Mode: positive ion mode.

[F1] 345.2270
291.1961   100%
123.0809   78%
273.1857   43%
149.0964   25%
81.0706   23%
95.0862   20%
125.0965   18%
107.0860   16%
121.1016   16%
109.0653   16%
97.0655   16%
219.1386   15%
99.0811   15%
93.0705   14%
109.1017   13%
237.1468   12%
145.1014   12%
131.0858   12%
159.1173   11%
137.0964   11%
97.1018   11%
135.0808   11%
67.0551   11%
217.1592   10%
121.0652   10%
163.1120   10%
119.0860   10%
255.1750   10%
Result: Tentatively delta14-9-PhytoF, CCC(O)C=CC(O)C1CC(O)C(CCCCCCCC(=O)O)O1 or a related isomer (C18H32O6, [M+H]+). It comes off at 11.7 min.
Chance of each structure for C18H32O6 [M+H]+: delta14-9-PhytoF, CCC(O)C=CC(O)C1CC(O)C(CCCCCCCC(=O)O)O1 (11%); delta14-10-PhytoF, CCC(O)C=CC1OC(C(O)CCCCCCCC(=O)O)CC1O (5%); FA 18:2+4O, CCC(O)C1CC(O)C(C=CC(O)CCCCCCCC(=O)O)O1 (5%); something else (79%)
Annotated peaks: 291.1961 C18H27O3+ loss of 3 H2O; 273.1857 C18H25O2+ loss of H8O4; 255.1750 C18H23O+ loss of H10O5; 217.1592 C15H21O+ loss of C3H12O5; 163.1120 C11H15O+ loss of C7H18O5; 159.1173 C12H15+ loss of C6H18O6; 149.0964 C10H13O+ loss of C8H20O5; 145.1014 C11H13+; 137.0964 C9H13O+; 135.0808 C9H11O+; 131.0858 C10H11+; 125.0965 C8H13O+; 123.0809 C8H11O+; 121.1016 C9H13+; 121.0652 C8H9O+; 119.0860 C9H11+; 109.1017 C8H13+; 109.0653 C7H9O+; 107.0860 C8H11+; 99.0811 C6H11O+; 97.1018 C7H13+; 97.0655 C6H9O+; 95.0862 C7H11+; 93.0705 C7H9+; 81.0706 C6H9+; 67.0551 C5H7+

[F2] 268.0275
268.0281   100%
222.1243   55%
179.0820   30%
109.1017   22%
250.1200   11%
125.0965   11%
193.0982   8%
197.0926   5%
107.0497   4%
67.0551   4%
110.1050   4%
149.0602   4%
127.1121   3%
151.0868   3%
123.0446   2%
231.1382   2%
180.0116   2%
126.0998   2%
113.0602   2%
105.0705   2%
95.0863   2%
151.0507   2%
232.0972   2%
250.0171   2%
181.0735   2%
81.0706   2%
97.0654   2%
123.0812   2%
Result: Low-mass fragments fit 107.0497 C7H7O+, 67.0551 C5H7+. Formula: undetermined. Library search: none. It comes off at 11.7 min.

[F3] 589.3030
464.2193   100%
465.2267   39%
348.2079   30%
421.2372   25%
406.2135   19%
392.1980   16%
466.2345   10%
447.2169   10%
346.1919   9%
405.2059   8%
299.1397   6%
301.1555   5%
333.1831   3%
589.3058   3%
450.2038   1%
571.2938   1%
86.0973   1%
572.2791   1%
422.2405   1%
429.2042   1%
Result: Likely formula C33H40N4O6 ([M+H]+, ion C33H41N4O6+). It comes off at 11.8 min.
Chance of each structure for C33H40N4O6 [M+H]+: CC=C1C(=CC2=NC(=Cc3[nH]c(CC4NC(=O)C(CC)=C4C)c(C)c3CCC(=O)O)C(CCC(=O)O)=C2C)NC(=O)C1C (in silico) (13%); something else (87%)
Annotated peaks: 589.3058 precursor; 466.2345 C26H32N3O5+ loss of C7H9NO; 465.2267 C26H31N3O5+•; 464.2193 C26H30N3O5+ loss of C7H11NO; 421.2372 C22H33N2O6+ loss of C11H8N2; 406.2135 C24H28N3O3+ loss of C9H13NO3; 392.1980 C23H26N3O3+ loss of C10H15NO3; 348.2079 C22H26N3O+; 346.1919 C22H24N3O+; 301.1555 C17H21N2O3+; 299.1397 C17H19N2O3+

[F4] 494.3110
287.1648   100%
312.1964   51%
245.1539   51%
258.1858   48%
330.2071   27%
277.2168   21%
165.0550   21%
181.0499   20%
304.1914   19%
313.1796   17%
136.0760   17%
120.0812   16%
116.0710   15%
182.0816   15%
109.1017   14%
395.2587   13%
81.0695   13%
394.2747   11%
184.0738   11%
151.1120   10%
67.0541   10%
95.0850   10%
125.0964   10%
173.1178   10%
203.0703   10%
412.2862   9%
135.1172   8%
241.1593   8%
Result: Likely formula C27H43NO7 ([M+H]+, ion C27H44NO7+). It comes off at 11.7 min.
Annotated peaks: 412.2862 C26H38NO3+ loss of CH6O4; 395.2587 C26H35O3+ loss of CH9NO4; 394.2747 C26H36NO2+ loss of CH8O5; 330.2071 C20H28NO3+ loss of C7H16O4; 304.1914 C18H26NO3+ loss of C9H18O4; 287.1648 C18H23O3+; 277.2168 C18H29O2+; 258.1858 C17H24NO+; 245.1539 C16H21O2+; 241.1593 C17H21O+; 203.0703 C12H11O3+; 184.0738 C9H12O4+•; 182.0816 C9H12NO3+; 181.0499 C9H9O4+; 173.1178 C9H17O3+; 165.0550 C9H9O3+; 151.1120 C10H15O+; 136.0760 C8H10NO+; 135.1172 C10H15+; 125.0964 C8H13O+; 120.0812 C8H10N+; 116.0710 C5H10NO2+; 109.1017 C8H13+; 81.0695 C6H9+; 67.0541 C5H7+

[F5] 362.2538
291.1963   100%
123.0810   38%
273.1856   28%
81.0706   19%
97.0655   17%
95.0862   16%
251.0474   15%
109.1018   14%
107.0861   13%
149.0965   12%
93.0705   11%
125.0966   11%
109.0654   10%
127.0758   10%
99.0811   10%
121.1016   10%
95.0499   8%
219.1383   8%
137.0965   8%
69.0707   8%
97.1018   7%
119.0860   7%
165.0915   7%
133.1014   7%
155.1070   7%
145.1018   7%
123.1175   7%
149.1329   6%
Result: Tentatively delta14-9-PhytoF, CCC(O)C=CC(O)C1CC(O)C(CCCCCCCC(=O)O)O1 or a related isomer (C18H32O6, [M+NH4]+). It comes off at 11.7 min.
Chance of each structure for C18H32O6 [M+NH4]+: delta14-10-PhytoF, CCC(O)C=CC1OC(C(O)CCCCCCCC(=O)O)CC1O (13%); delta14-9-PhytoF, CCC(O)C=CC(O)C1CC(O)C(CCCCCCCC(=O)O)O1 (9%); delta10-13-PhytoF, CCC1OC(C(O)C=CC(O)CCCCCCCC(=O)O)CC1O (4%); FA 18:2+4O, CCC(O)C1CC(O)C(C=CC(O)CCCCCCCC(=O)O)O1 (4%); something else (70%)
Annotated peaks: 291.1963 C18H27O3+ loss of H9NO3; 273.1856 C18H25O2+ loss of H11NO4; 165.0915 C10H13O2+ loss of C8H23NO4; 155.1070 C9H15O2+; 149.1329 C11H17+; 149.0965 C10H13O+; 145.1018 C11H13+; 137.0965 C9H13O+; 133.1014 C10H13+; 127.0758 C7H11O2+; 125.0966 C8H13O+; 123.1175 C9H15+; 123.0810 C8H11O+; 121.1016 C9H13+; 119.0860 C9H11+; 109.1018 C8H13+; 109.0654 C7H9O+; 107.0861 C8H11+; 99.0811 C6H11O+; 97.1018 C7H13+; 97.0655 C6H9O+; 95.0862 C7H11+; 95.0499 C6H7O+; 93.0705 C7H9+; 81.0706 C6H9+; 69.0707 C5H9+

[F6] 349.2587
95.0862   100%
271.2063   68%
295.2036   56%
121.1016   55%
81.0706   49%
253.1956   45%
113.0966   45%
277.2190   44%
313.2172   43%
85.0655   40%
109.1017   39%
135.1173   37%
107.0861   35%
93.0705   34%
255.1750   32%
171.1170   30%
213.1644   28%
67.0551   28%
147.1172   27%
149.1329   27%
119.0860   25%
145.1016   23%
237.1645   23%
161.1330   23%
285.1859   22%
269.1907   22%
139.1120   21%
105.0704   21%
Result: Ion formula probably C18H37O6+. This ion alone may not settle the call. It comes off at 11.7 min.
Annotated peaks: 171.1170 C13H15+ loss of C5H22O6; 161.1330 C12H17+ loss of C6H20O6; 149.1329 C11H17+; 147.1172 C11H15+; 145.1016 C11H13+; 139.1120 C9H15O+; 135.1173 C10H15+; 121.1016 C9H13+; 119.0860 C9H11+; 113.0966 C7H13O+; 109.1017 C8H13+; 107.0861 C8H11+; 105.0704 C8H9+; 95.0862 C7H11+; 93.0705 C7H9+; 85.0655 C5H9O+; 81.0706 C6H9+; 67.0551 C5H7+

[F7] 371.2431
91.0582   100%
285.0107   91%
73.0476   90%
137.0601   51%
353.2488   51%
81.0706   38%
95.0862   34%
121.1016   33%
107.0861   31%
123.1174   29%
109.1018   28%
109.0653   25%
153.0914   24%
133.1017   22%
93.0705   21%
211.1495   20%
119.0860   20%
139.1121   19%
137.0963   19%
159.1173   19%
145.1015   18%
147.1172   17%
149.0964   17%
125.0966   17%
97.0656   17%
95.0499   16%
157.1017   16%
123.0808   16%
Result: Low-mass fragments fit 159.1173 C12H15+, 157.1017 C12H13+, 147.1172 C11H15+, 145.1015 C11H13+, 133.1017 C10H13+, 123.1174 C9H15+, 121.1016 C9H13+, 119.0860 C9H11+, 109.1018 C8H13+, 109.0653 C7H9O+, 107.0861 C8H11+, 97.0656 C6H9O+, 95.0862 C7H11+, 95.0499 C6H7O+, 93.0705 C7H9+, 81.0706 C6H9+. Formula: undetermined. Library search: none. It comes off at 11.8 min.

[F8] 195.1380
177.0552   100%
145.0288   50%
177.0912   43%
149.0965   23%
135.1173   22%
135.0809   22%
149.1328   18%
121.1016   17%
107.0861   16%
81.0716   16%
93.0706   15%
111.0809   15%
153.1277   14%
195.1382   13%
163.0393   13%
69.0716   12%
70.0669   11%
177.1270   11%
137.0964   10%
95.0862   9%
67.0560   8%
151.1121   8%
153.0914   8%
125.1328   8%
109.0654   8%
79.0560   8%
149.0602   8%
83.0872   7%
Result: Precursor loses C2H2O to 153.1277, CH2O2 to 149.1328, C2H6O to 149.0965, C2H4O2 to 135.1173. Low-mass fragments fit 149.1328 C11H17+, 135.1173 C10H15+, 125.1328 C9H17+, 121.1016 C9H13+, 111.0809 C7H11O+, 109.0654 C7H9O+, 107.0861 C8H11+, 95.0862 C7H11+, 93.0706 C7H9+. Formula: undetermined. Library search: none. It comes off at 11.7 min.

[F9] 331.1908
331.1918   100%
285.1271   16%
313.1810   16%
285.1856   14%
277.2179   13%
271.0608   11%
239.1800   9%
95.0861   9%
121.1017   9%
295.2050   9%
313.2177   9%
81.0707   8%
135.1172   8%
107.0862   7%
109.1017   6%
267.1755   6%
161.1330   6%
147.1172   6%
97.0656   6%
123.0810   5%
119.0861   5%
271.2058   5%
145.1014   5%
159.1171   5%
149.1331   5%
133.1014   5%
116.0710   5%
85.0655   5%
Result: Ion formula C20H27O4+; adduct and structure open. It comes off at 11.8 min.
Annotated peaks: 331.1918 precursor; 313.1810 C20H25O3+ loss of H2O; 285.1856 C19H25O2+ loss of CH2O2; 267.1755 C19H23O+ loss of CH2O2 + H2O; 239.1800 C18H23+ loss of C2H4O4; 161.1330 C12H17+ loss of C8H10O4; 159.1171 C12H15+ loss of C8H12O4; 149.1331 C11H17+ loss of C9H10O4; 147.1172 C11H15+ loss of C9H12O4; 145.1014 C11H13+ loss of C9H14O4; 135.1172 C10H15+ loss of C10H12O4; 133.1014 C10H13+ loss of C10H14O4; 123.0810 C8H11O+; 121.1017 C9H13+; 119.0861 C9H11+; 109.1017 C8H13+; 107.0862 C8H11+; 97.0656 C6H9O+; 95.0861 C7H11+; 85.0655 C5H9O+; 81.0707 C6H9+

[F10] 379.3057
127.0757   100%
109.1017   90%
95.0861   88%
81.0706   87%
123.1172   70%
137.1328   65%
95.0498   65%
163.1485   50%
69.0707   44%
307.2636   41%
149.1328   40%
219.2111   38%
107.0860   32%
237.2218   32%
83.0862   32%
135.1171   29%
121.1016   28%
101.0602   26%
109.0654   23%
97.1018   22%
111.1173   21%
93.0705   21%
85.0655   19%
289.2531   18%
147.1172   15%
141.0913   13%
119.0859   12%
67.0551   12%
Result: Ion formula probably C20H43O6+. This ion alone may not settle the call. It comes off at 11.7 min.
Annotated peaks: 307.2636 C20H35O2+ loss of H8O4; 289.2531 C20H33O+ loss of H10O5; 163.1485 C12H19+; 149.1328 C11H17+; 147.1172 C11H15+; 141.0913 C8H13O2+; 137.1328 C10H17+; 135.1171 C10H15+; 127.0757 C7H11O2+; 123.1172 C9H15+; 121.1016 C9H13+; 119.0859 C9H11+; 111.1173 C8H15+; 109.1017 C8H13+; 109.0654 C7H9O+; 107.0860 C8H11+; 101.0602 C5H9O2+; 97.1018 C7H13+; 95.0861 C7H11+; 95.0498 C6H7O+; 93.0705 C7H9+; 85.0655 C5H9O+; 83.0862 C6H11+; 81.0706 C6H9+; 69.0707 C5H9+; 67.0551 C5H7+

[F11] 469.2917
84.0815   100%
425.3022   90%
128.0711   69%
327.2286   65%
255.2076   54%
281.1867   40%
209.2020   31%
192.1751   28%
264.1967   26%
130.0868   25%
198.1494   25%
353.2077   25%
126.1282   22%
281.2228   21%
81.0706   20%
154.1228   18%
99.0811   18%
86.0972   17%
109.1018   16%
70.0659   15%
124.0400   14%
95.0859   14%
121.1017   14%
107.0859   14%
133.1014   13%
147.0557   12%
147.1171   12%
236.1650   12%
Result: Ion formula probably C24H41N2O7+. It comes off at 11.8 min.
Annotated peaks: 425.3022 C23H41N2O5+ loss of CO2; 353.2077 C18H29N2O5+ loss of C6H12O2; 327.2286 C17H31N2O4+ loss of C7H10O3; 281.2228 C16H29N2O2+ loss of C8H12O5; 281.1867 C15H25N2O3+ loss of C9H16O4; 264.1967 C16H26NO2+; 255.2076 C14H27N2O2+; 236.1650 C14H22NO2+; 209.2020 C13H25N2+; 198.1494 C11H20NO2+; 192.1751 C13H22N+; 154.1228 C9H16NO+; 147.1171 C11H15+; 147.0557 C8H7N2O+; 133.1014 C10H13+; 130.0868 C6H12NO2+; 128.0711 C6H10NO2+; 126.1282 C8H16N+; 124.0400 C6H6NO2+; 121.1017 C9H13+; 109.1018 C8H13+; 107.0859 C8H11+; 99.0811 C6H11O+; 95.0859 C7H11+; 86.0972 C5H12N+; 84.0815 C5H10N+; 81.0706 C6H9+; 70.0659 C4H8N+

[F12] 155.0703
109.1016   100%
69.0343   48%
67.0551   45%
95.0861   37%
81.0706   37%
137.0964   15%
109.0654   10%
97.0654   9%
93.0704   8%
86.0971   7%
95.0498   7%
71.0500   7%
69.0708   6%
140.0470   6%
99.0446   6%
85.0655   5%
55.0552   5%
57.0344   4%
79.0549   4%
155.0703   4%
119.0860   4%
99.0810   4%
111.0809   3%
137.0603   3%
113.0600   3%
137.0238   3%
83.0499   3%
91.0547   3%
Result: Ion formula C8H11O3+; adduct and structure open. May be an in-source fragment. It comes off at 11.7 min.
Annotated peaks: 155.0703 precursor; 109.0654 C7H9O+ loss of CH2O2; 99.0446 C5H7O2+ loss of C3H4O; 97.0654 C6H9O+ loss of C2H2O2; 95.0498 C6H7O+ loss of C2H4O2; 93.0704 C7H9+ loss of CH2O3; 85.0655 C5H9O+ loss of C3H2O2; 81.0706 C6H9+ loss of C2H2O3; 79.0549 C6H7+ loss of C2H4O3; 71.0500 C4H7O+ loss of C4H4O2; 69.0708 C5H9+ loss of C3H2O3; 69.0343 C4H5O+ loss of C4H6O2; 67.0551 C5H7+ loss of C3H4O3; 57.0344 C3H5O+ loss of C5H6O2; 55.0552 C4H7+ loss of C4H4O3

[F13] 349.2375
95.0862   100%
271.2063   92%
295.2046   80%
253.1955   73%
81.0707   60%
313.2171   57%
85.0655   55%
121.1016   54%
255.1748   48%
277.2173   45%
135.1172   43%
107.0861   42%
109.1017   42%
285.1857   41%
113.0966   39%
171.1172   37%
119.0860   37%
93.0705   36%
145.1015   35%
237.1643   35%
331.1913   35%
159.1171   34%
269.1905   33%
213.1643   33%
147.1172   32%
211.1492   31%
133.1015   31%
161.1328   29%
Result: Likely formula C21H32O4 ([M+H]+, ion C21H33O4+). It comes off at 11.8 min.
Chance of each structure for C21H32O4 [M+H]+: CC(=O)C1(O)CCC2C3CCC4CC(O)CCC4(C)C3C(=O)CC21C (17%); CC(=O)OC1(O)CCC2(C)C(CCC3C4CCC(=O)C4(C)CCC32)C1 (6%); 5beta-dihydrocorticosterone, CC12CC(O)C3C(CCC4CC(=O)CCC43C)C1CCC2C(=O)CO (6%); CC(=O)C1CCC2C3CCC4CC(O)CCC4(C)C3C3CC12C(O)O3 (3%); something else (68%)
Annotated peaks: 313.2171 C21H29O2+ loss of 2 H2O; 285.1857 C19H25O2+ loss of C2H8O2; 277.2173 C18H29O2+ loss of C3H4O2; 271.2063 C19H27O+ loss of C2H6O3; 269.1905 C19H25O+ loss of C2H8O3; 255.1748 C18H23O+ loss of C3H10O3; 253.1955 C19H25+ loss of C2H8O4; 237.1643 C18H21+ loss of C3H12O4; 213.1643 C16H21+ loss of C5H12O4; 171.1172 C13H15+ loss of C8H18O4; 161.1328 C12H17+ loss of C9H16O4; 159.1171 C12H15+ loss of C9H18O4; 147.1172 C11H15+; 145.1015 C11H13+; 135.1172 C10H15+; 133.1015 C10H13+; 121.1016 C9H13+; 119.0860 C9H11+; 113.0966 C7H13O+; 109.1017 C8H13+; 107.0861 C8H11+; 95.0862 C7H11+; 93.0705 C7H9+; 85.0655 C5H9O+; 81.0707 C6H9+

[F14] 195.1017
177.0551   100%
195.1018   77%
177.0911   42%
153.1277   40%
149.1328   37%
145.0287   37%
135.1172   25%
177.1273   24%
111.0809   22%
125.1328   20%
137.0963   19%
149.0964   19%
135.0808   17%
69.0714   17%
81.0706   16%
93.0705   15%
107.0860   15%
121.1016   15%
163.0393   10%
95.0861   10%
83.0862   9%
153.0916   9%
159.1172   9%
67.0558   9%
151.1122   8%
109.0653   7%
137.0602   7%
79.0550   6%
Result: Likely formula C11H14O3 ([M+H]+, ion C11H15O3+). It comes off at 11.7 min.

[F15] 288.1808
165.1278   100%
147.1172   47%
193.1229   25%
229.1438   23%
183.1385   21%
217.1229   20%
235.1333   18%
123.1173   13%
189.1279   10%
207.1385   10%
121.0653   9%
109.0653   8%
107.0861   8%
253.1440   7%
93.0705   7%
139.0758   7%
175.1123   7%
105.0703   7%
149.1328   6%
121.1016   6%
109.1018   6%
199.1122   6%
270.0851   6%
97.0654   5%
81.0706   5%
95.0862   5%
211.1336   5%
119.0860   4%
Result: Ion formula probably C14H26NO5+. It comes off at 11.8 min.
Annotated peaks: 253.1440 C14H21O4+ loss of H2O + NH3; 235.1333 C14H19O3+ loss of 2 H2O + NH3; 229.1438 C12H21O4+ loss of C2H5NO; 217.1229 C14H17O2+ loss of H9NO3; 211.1336 C12H19O3+ loss of C2H7NO2; 207.1385 C13H19O2+ loss of CH7NO3; 199.1122 C14H15O+ loss of H11NO4; 193.1229 C12H17O2+ loss of C2H9NO3; 189.1279 C13H17O+ loss of CH9NO4; 183.1385 C11H19O2+ loss of C3H7NO3; 175.1123 C12H15O+ loss of C2H11NO4; 165.1278 C11H17O+ loss of C3H9NO4; 149.1328 C11H17+ loss of C3H9NO5; 147.1172 C11H15+ loss of C3H11NO5; 139.0758 C8H11O2+ loss of C6H15NO3; 123.1173 C9H15+ loss of C5H11NO5; 121.1016 C9H13+ loss of C5H13NO5; 121.0653 C8H9O+ loss of C6H17NO4; 119.0860 C9H11+ loss of C5H15NO5; 109.1018 C8H13+ loss of C6H13NO5; 109.0653 C7H9O+ loss of C7H17NO4; 107.0861 C8H11+ loss of C6H15NO5; 105.0703 C8H9+ loss of C6H17NO5; 97.0654 C6H9O+ loss of C8H17NO4; 95.0862 C7H11+ loss of C7H15NO5; 93.0705 C7H9+ loss of C7H17NO5; 81.0706 C6H9+

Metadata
Source: Mus musculus
Mass spectrometer: Q-Exactive
Study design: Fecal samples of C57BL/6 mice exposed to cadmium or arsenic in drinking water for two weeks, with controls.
Time: 2 weeks exposure
Method: nanoLC Q-Exactive positive DDA
Strain: C57BL/6
Material: feces
Medium: drinking water
Data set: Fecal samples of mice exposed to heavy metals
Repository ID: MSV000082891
